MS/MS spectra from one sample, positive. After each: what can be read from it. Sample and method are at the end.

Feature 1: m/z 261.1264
strong (>30%): 107.0478 [C7H7O+ loss of C7H10N2O2] 120.0818 [C8H10N+ loss of C6H7NO3] 136.0778 170.0688
medium (5-30%): 114.0537 [C5H8NO2+ loss of C9H9NO] 119.0521 121.0798 148.0456 154.0761 155.0726
Annotation: C14H17N2O3+; most likely C14H16N2O3 as [M+H]+. No structure assigned. (p = 0.84). Retention time: 1.5 min.
Chance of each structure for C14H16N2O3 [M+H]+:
- cyclo(tyrosyl-prolyl), O=C1NC(Cc2ccc(O)cc2)C(=O)N2CCCC12 (36%)
- other (64%)

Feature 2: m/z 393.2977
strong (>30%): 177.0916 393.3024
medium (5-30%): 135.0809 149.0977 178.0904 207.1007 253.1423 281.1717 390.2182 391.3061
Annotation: Tentative formulas, best first: C24H41O4+ 0.19; C19H41N2O6+ 0.13. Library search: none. Retention time: 8.2 min.

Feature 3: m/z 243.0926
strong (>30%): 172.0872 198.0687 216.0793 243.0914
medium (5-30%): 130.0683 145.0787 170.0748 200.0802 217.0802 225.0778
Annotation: Losses from the precursor: HCN to 216.0793, CH3NO to 198.0687. No confident formula. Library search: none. Retention time: 2.5 min.

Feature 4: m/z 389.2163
strong (>30%): 177.0896
medium (5-30%): 178.0898 204.0628 [C6H10N3O5+ loss of C9H19N3O] 207.1012 224.2051 232.0631 253.1433 322.1072 323.1108 350.0962
Annotation: C15H29N6O6+; most likely C15H28N6O6 as [M+H]+. No structure assigned. This scan alone may not settle the call. (p = 0.81). Retention time: 3.4 min.
Chance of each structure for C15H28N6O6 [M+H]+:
- COCN(COC)c1nc(N(COC)COC)nc(N2COC(C)OC2)n1 (9%)
- COCN(COC)c1nc(N(COC)COC)nc(N(COC)C(C)=O)n1 (in silico) (3%)
- other (88%)

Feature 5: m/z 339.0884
strong (>30%): 240.2374 321.0754 [C19H13O5+ loss of H2O]
medium (5-30%): 239.0309 247.0774 [C17H11O2+ loss of C2H4O4] 265.0877 [C17H13O3+ loss of C2H2O3] 275.0762 293.0852 303.0653 [C19H11O4+ loss of 2 H2O] 304.0725 322.0876
Annotation: C19H15O6+; most likely C19H14O6 as [M+H]+. No structure assigned. (p = 0.77). Retention time: 4.0 min.

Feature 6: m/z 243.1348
strong (>30%): 100.0370 112.0405 [C5H6NO2+ loss of C6H13NO2] 138.0896 [C8H12NO+ loss of C3H7NO3] 201.1227 [C9H17N2O3+ loss of C2H2O]
medium (5-30%): 101.0456 120.0822 [C8H10N+ loss of C3H9NO4] 137.1045 140.0724 [C7H10NO2+ loss of C4H9NO2] 165.0950 168.1024 [C9H14NO2+ loss of C2H5NO2]
Annotation: Composition C11H19N2O4+; not identified further. (p = 0.90). Retention time: 1.7 min.

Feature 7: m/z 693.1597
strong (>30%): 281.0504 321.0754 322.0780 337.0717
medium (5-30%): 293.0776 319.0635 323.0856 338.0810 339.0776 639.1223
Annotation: Losses from the precursor: 3 H2O to 639.1223. No confident formula. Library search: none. Retention time: 5.0 min.

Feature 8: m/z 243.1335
strong (>30%): 130.0647 [C9H8N+ loss of C2H11NO4]
medium (5-30%): 100.0362 131.0681 137.1030
weak (<5%): 85.8771 112.0410 [C5H6NO2+ loss of C6H13NO2] 128.0101 132.0827 160.1014 170.1065
Annotation: Tentatively UNII-73HDP58ZFK, CC(=O)N(O)CCCCCN1C(=O)CCC1=O or a related isomer (C11H18N2O4, [M+H]+). This scan alone may not settle the call. (p = 0.52). Retention time: 1.6 min.
Chance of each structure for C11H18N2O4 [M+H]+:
- UNII-73HDP58ZFK, CC(=O)N(O)CCCCCN1C(=O)CCC1=O (36%)
- other (64%)

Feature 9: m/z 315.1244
strong (>30%): 241.0903 243.0680 [C14H11O4+ loss of C4H8O]
medium (5-30%): 197.0630 215.0723 [C13H11O3+ loss of C5H8O2] 225.0558 [C14H9O3+ loss of C4H10O2] 226.0638 242.0915 244.0723 255.1043 [C16H15O3+ loss of C2H4O2] 297.1128 [C18H17O4+ loss of H2O]
Annotation: C18H19O5+; most likely C18H18O5 as [M+H]+. No structure assigned. (p = 0.85). Retention time: 4.0 min.
Chance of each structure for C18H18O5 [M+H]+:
- CCC1(O)CC(=O)c2c(cc3cccc(O)c3c2O)C1C(C)=O (18%)
- other (82%)

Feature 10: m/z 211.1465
strong (>30%): 138.1295 [C9H16N+ loss of C2H3NO2] 154.0746 211.1457 [C11H19N2O2+ precursor]
medium (5-30%): 91.0519 [C2H7N2O2+ loss of C9H12] 98.0567 113.0707 [C5H9N2O+ loss of C6H10O] 114.0891 126.1271 [C8H16N+ loss of C3H3NO2] 153.0695 155.0764
Annotation: Tentatively Cyclo(proline-leucine), CC(C)CC1NC(=O)C2CCCN2C1=O or a related isomer (C11H18N2O2, [M+H]+). (p = 0.56). Retention time: 1.5 min.
Chance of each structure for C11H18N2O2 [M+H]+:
- Cyclo(proline-leucine), CC(C)CC1NC(=O)C2CCCN2C1=O (56%)
- other (44%)

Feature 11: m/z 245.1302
strong (>30%): 120.0827 [C8H10N+ loss of C6H7NO2] 154.0743 160.1121 [C11H14N+ loss of C3H3NO2] 245.1266
medium (5-30%): 98.0537 103.0554 [C8H7+ loss of C6H10N2O2] 152.0660 153.0664 [C7H9N2O2+ loss of C7H8] 155.0738 243.1201
Annotation: C14H17N2O2+; most likely C14H16N2O2 as [M+H]+. No structure assigned. (p = 0.71). Retention time: 1.8 min.
Chance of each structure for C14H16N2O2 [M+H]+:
- cyclo(L-Phe-D-Pro), O=C1NC(Cc2ccccc2)C(=O)N2CCCC12 (26%)
- other (74%)

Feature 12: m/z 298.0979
strong (>30%): 136.0616 [C5H6N5+ loss of C6H10O3S] 164.0927 [C7H10N5+ loss of C4H6O3S]
medium (5-30%): 137.0594 [C8H9O2+ loss of C3H7N5OS] 165.0979 180.0865 [C7H10N5O+ loss of C4H6O2S]
weak (<5%): 150.0703 188.0724 190.0841 215.0885 218.1043 [C10H12N5O+ loss of CH4O2S]
Annotation: C11H16N5O3S+; most likely C11H15N5O3S as [M+H]+. No structure assigned. This scan alone may not settle the call. (p = 0.74). Retention time: 1.1 min.

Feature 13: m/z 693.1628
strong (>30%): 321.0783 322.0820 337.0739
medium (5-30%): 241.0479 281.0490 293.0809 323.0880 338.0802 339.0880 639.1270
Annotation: Losses from the precursor: 3 H2O to 639.1270. Tentative formulas, best first: C38H29O13+ 0.16. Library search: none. Retention time: 4.2 min.

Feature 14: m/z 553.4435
strong (>30%): 105.0690 [C8H9+] 109.1013 [C8H13+] 119.0847 [C9H11+] 121.1002 [C9H13+] 133.1021 [C10H13+] 145.1032 [C11H13+] 157.1006 [C12H13+] 159.1171 [C12H15+] 197.1338 [C15H17+] 550.6292
Annotation: Tentatively beta-Cryptoxanthin, CC(C=CC=C(C)C=CC1=C(C)CCCC1(C)C)=CC=CC=C(C)C=CC=C(C)C=CC1=C(C)CC(O)CC1(C)C or a related isomer (C40H56O, [M+H]+). Likely class: Prenol lipids. (p = 0.62). Retention time: 9.2 min.
Chance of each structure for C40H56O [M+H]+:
- beta-Cryptoxanthin, CC(C=CC=C(C)C=CC1=C(C)CCCC1(C)C)=CC=CC=C(C)C=CC=C(C)C=CC1=C(C)CC(O)CC1(C)C (27%)
- Rubixanthin, CC(C)=CCCC(C)=CC=CC(C)=CC=CC(C)=CC=CC=C(C)C=CC=C(C)C=CC1=C(C)CC(O)CC1(C)C (21%)
- Mutatochrome, CC(C=CC=C(C)C=CC1=C(C)CCCC1(C)C)=CC=CC=C(C)C=CC=C(C)C1C=C2C(C)(C)CCCC2(C)O1 (4%)
- delta-Carotene-1,2-epoxide, CC(C=CC=C(C)C=CC=C(C)CCC1OC1(C)C)=CC=CC=C(C)C=CC=C(C)C=CC1C(C)=CCCC1(C)C (3%)
- other (45%)

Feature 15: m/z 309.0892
strong (>30%): 263.0843 [C16H11N2O2+ loss of CH2O2]
medium (5-30%): 205.0775 [C14H9N2+ loss of C3H4O4] 206.0853 235.0874 [C15H11N2O+ loss of C2H2O3] 264.0882 281.0955 [C16H13N2O3+ loss of CO]
weak (<5%): 207.0911 217.0789 234.0804 309.0887 [C17H13N2O4+ precursor]
Annotation: Likely Flazin, O=C(O)c1cc2c([nH]c3ccccc32)c(-c2ccc(CO)o2)n1 (C17H12N2O4, [M+H]+). (p = 0.81). Retention time: 3.0 min.
Chance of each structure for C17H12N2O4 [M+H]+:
- Flazin, O=C(O)c1cc2c([nH]c3ccccc32)c(-c2ccc(CO)o2)n1 (81%)
- other (19%)

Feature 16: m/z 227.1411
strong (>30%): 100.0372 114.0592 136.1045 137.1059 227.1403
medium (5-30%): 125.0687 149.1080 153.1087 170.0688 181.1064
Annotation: Composition C11H19N2O3+; not identified further. This scan alone may not settle the call. Some main peaks are unassigned, so the spectrum may be mixed. Retention time: 1.5 min.

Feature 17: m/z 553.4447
strong (>30%): 109.1033 119.0869 [C9H11+] 145.1020 [C11H13+] 157.1016 [C12H13+] 550.6319 551.6349
medium (5-30%): 133.1013 [C10H13+] 159.1162 [C12H15+] 197.1358 223.1505 [C17H19+]
Annotation: Composition C40H57O+; not identified further. Likely class: Prenol lipids. (p = 0.96). Retention time: 8.9 min.

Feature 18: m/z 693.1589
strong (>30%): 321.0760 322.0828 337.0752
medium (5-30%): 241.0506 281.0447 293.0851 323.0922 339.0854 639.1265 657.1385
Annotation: Losses from the precursor: 2 H2O to 657.1385, 3 H2O to 639.1265. No confident formula. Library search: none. Retention time: 5.1 min.

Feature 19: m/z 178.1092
strong (>30%): 108.0539 [C5H6N3+ loss of C3H6N2] 134.0579 135.0674 [C6H7N4+ loss of C2H5N] 176.0910 178.1097 [C8H12N5+ precursor]
medium (5-30%): 107.0503 121.0658 133.0529 [C6H5N4+ loss of C2H7N] 136.0708 163.0862
Annotation: C8H12N5+; most likely C8H11N5 as [M+H]+. No structure assigned. (p = 0.74). Retention time: 0.8 min.
Chance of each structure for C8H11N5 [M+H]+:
- N,N,9-trimethylpurin-6-amine, CN(C)c1ncnc2c1ncn2C (15%)
- other (85%)

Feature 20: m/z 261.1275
strong (>30%): 120.0805 [C8H10N+ loss of C6H7NO3] 170.0710 261.1255 [C14H17N2O3+ precursor]
medium (5-30%): 103.0539 [C8H7+ loss of C6H10N2O3] 114.0567 [C5H8NO2+ loss of C9H9NO] 121.0804 131.0536 169.0659 [C12H9O+ loss of C2H8N2O2] 171.0720 233.1345
Annotation: Tentatively cyclo(Phe-4-Hyp), O=C1C(Cc2ccccc2)N=C(O)C2CC(O)CN12 (C14H16N2O3, [M+H]+). Likely class: Carboxylic acids and derivatives. (p = 0.66). Retention time: 1.8 min.
Chance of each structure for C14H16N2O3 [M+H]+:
- cyclo(Phe-4-Hyp), O=C1C(Cc2ccccc2)N=C(O)C2CC(O)CN12 (66%)
- cyclo(-L-Phe-D-6-Hyp), O=C1C(Cc2ccccc2)N=C(O)C2(O)CCCN12 (10%)
- other (24%)

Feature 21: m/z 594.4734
strong (>30%): 178.1614 [C12H20N+] 576.4605 [C35H62NO5+ loss of H2O] 577.4632 594.4778 [C35H64NO6+ precursor]
medium (5-30%): 105.0709 [C8H9+] 121.1011 [C9H13+] 133.1022 [C10H13+] 159.1193 179.1710 578.4762
Annotation: Tentative composition C35H64NO6+. (p = 0.55). Retention time: 9.4 min.

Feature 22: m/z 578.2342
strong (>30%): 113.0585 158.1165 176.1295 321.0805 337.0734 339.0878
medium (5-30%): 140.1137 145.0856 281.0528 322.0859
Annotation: No confident formula. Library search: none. Retention time: 3.7 min.

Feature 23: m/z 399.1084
strong (>30%): 363.0876 [C21H15O6+ loss of 2 H2O]
medium (5-30%): 320.0676 321.0763 [C19H13O5+ loss of C2H6O3] 335.0900 [C20H15O5+ loss of CH2O2 + H2O] 337.0846 339.0887 [C19H15O6+ loss of C2H4O2] 345.0755 [C21H13O5+ loss of 3 H2O] 364.0902 381.0963 [C21H17O7+ loss of H2O] 399.1089 [C21H19O8+ precursor]
Annotation: Tentative composition C21H19O8+. (p = 0.55). Retention time: 2.7 min.

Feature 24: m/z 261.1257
strong (>30%): 120.0804 [C8H10N+ loss of C6H7NO3]
medium (5-30%): 91.0504 [C2H7N2O2+ loss of C12H10O] 103.0538 [C8H7+ loss of C6H10N2O3] 121.0792 130.1246 160.1081 170.0909 187.1101 215.1222 243.1133 [C14H15N2O2+ loss of H2O]
Annotation: C14H17N2O3+; most likely C14H16N2O3 as [M+H]+. No structure assigned. (p = 0.80). Retention time: 2.2 min.

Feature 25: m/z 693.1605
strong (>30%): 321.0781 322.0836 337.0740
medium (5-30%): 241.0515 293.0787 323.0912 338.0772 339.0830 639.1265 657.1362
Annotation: Losses from the precursor: 2 H2O to 657.1362, 3 H2O to 639.1265. No confident formula. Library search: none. Retention time: 4.3 min.

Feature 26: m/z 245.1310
strong (>30%): 98.0550 120.0816 [C8H10N+ loss of C6H7NO2] 154.0748
medium (5-30%): 103.0532 [C8H7+ loss of C6H10N2O2] 121.0797 130.0705 148.0502 155.0708 172.1100 229.1063
Annotation: C14H17N2O2+; most likely C14H16N2O2 as [M+H]+. No structure assigned. Likely class: Carboxylic acids and derivatives. (p = 0.90). Retention time: 2.3 min.
Chance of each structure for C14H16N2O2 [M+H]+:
- cyclo(L-Phe-D-Pro), O=C1NC(Cc2ccccc2)C(=O)N2CCCC12 (26%)
- other (74%)

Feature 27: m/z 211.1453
strong (>30%): 98.0585 [C5H8NO+ loss of C6H11NO] 138.1293 [C9H16N+ loss of C2H3NO2] 154.0752 211.1444 [C11H19N2O2+ precursor]
medium (5-30%): 91.0515 [C2H7N2O2+ loss of C9H12] 113.0667 119.0489 [C8H7O+ loss of C3H12N2O] 151.0720 155.0712 183.1483 [C10H19N2O+ loss of CO]
Annotation: Tentatively Cyclo(proline-leucine), CC(C)CC1NC(=O)C2CCCN2C1=O or a related isomer (C11H18N2O2, [M+H]+). Likely class: Carboxylic acids and derivatives. (p = 0.56). Retention time: 1.5 min.
Chance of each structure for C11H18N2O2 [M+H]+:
- Cyclo(proline-leucine), CC(C)CC1NC(=O)C2CCCN2C1=O (56%)
- other (44%)

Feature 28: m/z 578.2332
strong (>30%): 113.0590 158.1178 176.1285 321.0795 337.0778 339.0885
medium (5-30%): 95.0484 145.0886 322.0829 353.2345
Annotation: No confident formula. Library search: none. Retention time: 3.8 min.

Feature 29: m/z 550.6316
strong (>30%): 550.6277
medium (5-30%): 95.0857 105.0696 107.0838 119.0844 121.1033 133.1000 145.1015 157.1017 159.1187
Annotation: Tentative formulas, best first: C38H80N+ 0.51. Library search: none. Retention time: 9.1 min.

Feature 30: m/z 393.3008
strong (>30%): 177.0895 393.2995 [C22H42NaO4+ precursor]
medium (5-30%): 109.0997 178.0933 207.1065 253.1419 [C12H22NaO4+ loss of C10H20] 281.1666 282.1902 355.2807 379.3117
Annotation: C22H42NaO4+; most likely C22H42O4 as [M+Na]+. No structure assigned. This scan alone may not settle the call. (p = 0.78). Retention time: 7.9 min.
Chance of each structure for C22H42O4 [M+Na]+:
- Dioctyl adipate, CCCCCCCCOC(=O)CCCCC(=O)OCCCCCCCC (16%)
- other (84%)

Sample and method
Source given for the study: Actinomyces
Acquired on: micrOTOF-Q II
Project: Marine Actinos including LomC and Lym standards
